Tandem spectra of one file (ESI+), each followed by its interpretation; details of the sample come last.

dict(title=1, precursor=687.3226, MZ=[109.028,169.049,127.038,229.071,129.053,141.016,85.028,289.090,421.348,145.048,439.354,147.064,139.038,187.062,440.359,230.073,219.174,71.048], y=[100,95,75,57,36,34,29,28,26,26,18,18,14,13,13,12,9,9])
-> Small ions: 85.028 C4H5O2+. Candidate ion formulas, none certain: C33H51O15+ 0.44. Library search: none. Observed at 329 s.

dict(title=2, precursor=1245.5964, MZ=[169.049,331.102,109.028,439.357,271.081,457.368,421.347,211.059,332.105,170.051,127.037,440.362,458.373,141.017,139.039,422.347,423.357,145.047], y=[100,61,32,21,15,14,13,10,9,9,7,7,6,6,5,4,3,3], ann=["C8H9O4+","C14H19O9+","C6H5O2+","C30H47O2+","C12H15O7+","C30H49O3+","","C10H11O5+","","","C6H7O3+","","","C6H5O4+","C7H7O3+","","",""])
-> Tentatively Soyasaponin Ah, CC(=O)OCC1OC(OC2C(O)COC(OC3C(O)C(C)(C)CC4C5=CCC6C7(C)CCC(OC8OC(C(=O)O)C(O)C(O)C8OC8OCC(O)C(O)C8O)C(C)(CO)C7CCC6(C)C5(C)CCC43C)C2O)C(OC(C)=O)C(OC(C)=O)C1OC(C)=O or a related isomer (C60H92O27, [M+H]+). Estimated probability 0.69. Observed at 336 s.
Ranked candidates for C60H92O27 [M+H]+: Soyasaponin Ah, CC(=O)OCC1OC(OC2C(O)COC(OC3C(O)C(C)(C)CC4C5=CCC6C7(C)CCC(OC8OC(C(=O)O)C(O)C(O)C8OC8OCC(O)C(O)C8O)C(C)(CO)C7CCC6(C)C5(C)CCC43C)C2O)C(OC(C)=O)C(OC(C)=O)C1OC(C)=O (0.69); not listed (0.31)

dict(title=3, precursor=287.1482, MZ=[113.059,201.054,135.044,115.057,114.062,171.040], y=[100,24,14,7,5,5], ann=["C6H9O2+","","C8H7O2+","","",""])
-> [M+H]+ of C14H22O6; best candidate, uncertain: C=C(C)C(=O)OCCOCCOCCOC(=O)C(=C)C. Estimated probability 0.56. Observed at 338 s.
Ranked candidates for C14H22O6 [M+H]+: C=C(C)C(=O)OCCOCCOCCOC(=O)C(=C)C (0.56); not listed (0.44)

dict(title=4, precursor=1015.5491, MZ=[423.362,424.365,405.351,511.377,141.017,493.367,147.064,217.195,203.179,599.394,581.383,406.355,512.381,129.053,159.028,481.366,425.369,441.372], y=[100,34,20,16,11,10,9,8,8,7,7,6,6,6,6,5,5,4], ann=["C30H47O+","","C30H45+","","C6H5O4+","","C6H11O4+","C16H25+","C15H23+","","","","","C6H9O3+","C6H7O5+","C32H49O3+","","C30H49O2+"])
-> C51H83O20+; most likely C51H82O20 as [M+H]+. No structure assigned. Estimated probability 0.90. Observed at 350 s.

dict(title=5, precursor=983.5217, MZ=[423.363,424.364,511.376,493.368,405.350,141.017,512.386,147.064,599.396,217.198,203.177,129.055,441.374,111.045,189.076,406.356,481.362,482.370], y=[100,27,20,18,18,15,12,11,10,8,7,7,7,7,6,6,6,6], ann=["C30H47O+","","C33H51O4+","","C30H45+","C6H5O4+","","C6H11O4+","C29H59O12+","","C15H23+","C6H9O3+","","","C8H13O5+","","C32H49O3+",""])
-> Best ion formula, uncertain: C50H79O19+. Estimated probability 0.76. Observed at 358 s.

dict(title=6, precursor=543.2802, MZ=[145.050,141.018,423.361,405.351,203.179,217.196,175.148,163.060,85.028,91.038,161.131,424.366,101.021,177.162,109.100,159.116,127.038,147.115], y=[100,89,51,42,42,38,34,34,31,28,26,25,24,24,22,21,21,20], ann=["C6H9O4+","C6H5O4+","","","C15H23+","","C13H19+","C6H11O5+","C4H5O2+","C3H7O3+","C12H17+","","","C13H21+","C8H13+","C12H15+","C6H7O3+","C11H15+"])
-> Best ion formula, uncertain: C27H43O11+. The call may need more than this one scan. Estimated probability 0.62. Observed at 360 s.
Ranked candidates for C27H42O11 [M+H]+: Cortolone-3-glucuronide, CC12CC(OC3OC(C(=O)O)C(O)C(O)C3O)CCC1CCC1C2C(=O)CC2(C)C1CCC2(O)C(O)CO (0.15); CC12CCC(OC3OC(C(=O)O)C(O)C(O)C3O)CC1CCC1C2C(=O)CC2(C)C1CCC2(O)C(O)CO (0.09); not listed (0.76)

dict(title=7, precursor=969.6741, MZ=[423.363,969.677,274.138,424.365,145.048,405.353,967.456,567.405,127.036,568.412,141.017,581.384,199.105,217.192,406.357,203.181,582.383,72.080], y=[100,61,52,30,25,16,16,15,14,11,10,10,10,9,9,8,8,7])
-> Small ions: 72.080 C4H10N+. No confident formula. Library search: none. Observed at 376 s.

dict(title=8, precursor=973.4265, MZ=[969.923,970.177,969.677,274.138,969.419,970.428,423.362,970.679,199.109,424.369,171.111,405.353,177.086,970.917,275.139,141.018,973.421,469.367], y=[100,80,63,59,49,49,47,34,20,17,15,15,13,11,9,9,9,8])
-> No confident formula. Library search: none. Observed at 386 s.

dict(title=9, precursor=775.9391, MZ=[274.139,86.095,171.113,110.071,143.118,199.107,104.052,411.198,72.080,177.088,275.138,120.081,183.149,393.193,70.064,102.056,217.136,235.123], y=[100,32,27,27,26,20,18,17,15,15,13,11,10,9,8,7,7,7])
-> Small ions: 143.118 C7H15N2O+, 120.081 C8H10N+, 86.095 C5H12N+, 72.080 C4H10N+, 70.064 C4H8N+. No confident formula. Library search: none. Observed at 387 s.

dict(title=10, precursor=939.5339, MZ=[423.361,424.366,405.351,141.017,203.178,406.358,243.210,467.388,581.384,147.065,217.195,129.052,177.164,599.398,365.317,425.372,468.392,449.380], y=[100,34,24,20,10,9,8,8,7,7,7,6,6,6,6,5,5,5], ann=["C30H47O+","","C30H45+","C6H5O4+","C15H23+","","C18H27+","C32H51O2+","","C6H11O4+","C16H25+","","C13H21+","C29H59O12+","C27H41+","","","C25H53O6+"])
-> Best ion formula, uncertain: C49H79O17+. Estimated probability 0.76. Observed at 446 s.

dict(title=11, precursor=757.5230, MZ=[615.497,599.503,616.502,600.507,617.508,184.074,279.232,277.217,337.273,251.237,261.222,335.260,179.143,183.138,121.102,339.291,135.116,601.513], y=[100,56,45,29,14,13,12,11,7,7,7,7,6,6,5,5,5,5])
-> Small ions: 135.116 C10H15+, 121.102 C9H13+. No confident formula. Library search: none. Observed at 578 s.

dict(title=12, precursor=732.5182, MZ=[591.499,597.489,592.501,279.231,575.501,261.220,153.126,251.239,593.506,353.266,313.270,95.085,573.489,322.273,263.245,576.505,109.102,337.268], y=[100,59,46,19,16,10,10,10,10,9,9,9,7,7,6,6,6,5], ann=["C37H67O5+","","","C18H31O2+","C37H67O4+","C18H29O+","C10H17O+","","","C21H37O4+","C19H37O3+","C7H11+","C37H65O4+","C20H36NO2+","","","",""])
-> C39H75NO9P+; most likely C39H74NO9P as [M+H]+. No structure assigned. Estimated probability 0.90. Observed at 604 s.

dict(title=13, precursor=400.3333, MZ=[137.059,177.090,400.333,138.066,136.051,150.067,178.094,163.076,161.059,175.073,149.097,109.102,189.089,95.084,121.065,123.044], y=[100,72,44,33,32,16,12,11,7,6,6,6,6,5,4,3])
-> Small ions: 109.102 C8H13+. Candidate ion formulas, none certain: C23H47NO2P+ 0.09. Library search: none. Observed at 612 s.

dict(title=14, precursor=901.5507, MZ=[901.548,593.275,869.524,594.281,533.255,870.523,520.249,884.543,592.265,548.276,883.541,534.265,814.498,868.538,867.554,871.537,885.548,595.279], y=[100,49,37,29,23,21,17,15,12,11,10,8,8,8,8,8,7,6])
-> Precursor loses CH2O to 871.537, CH4O to 869.524, H2S to 867.554. No confident formula. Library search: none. Observed at 674 s.

dict(title=15, precursor=885.5558, MZ=[593.276,885.554,867.543,533.257,868.549,592.270,594.279,534.262,869.552,595.284,870.557,535.256,882.534,561.253,883.535,596.287,575.265,601.521], y=[100,94,64,48,47,43,41,13,13,13,3,3,3,3,3,3,2,2], ann=["C35H37N4O5+","precursor","C55H71N4O5+ loss of H2O","C31H37N2O6+","","C37H38NO6+","","","","","","","","","","","",""])
-> Best ion formula, uncertain: C55H73N4O6+. This ion alone may not settle the call. Estimated probability 0.53. Observed at 683 s.

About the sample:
Source given for the study: food metagenome
Acquired on: maXis
Material: food
Method: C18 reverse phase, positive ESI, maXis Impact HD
Extract: ethanol-water
Study: GFOP - Food - Plate1-26;28
Repository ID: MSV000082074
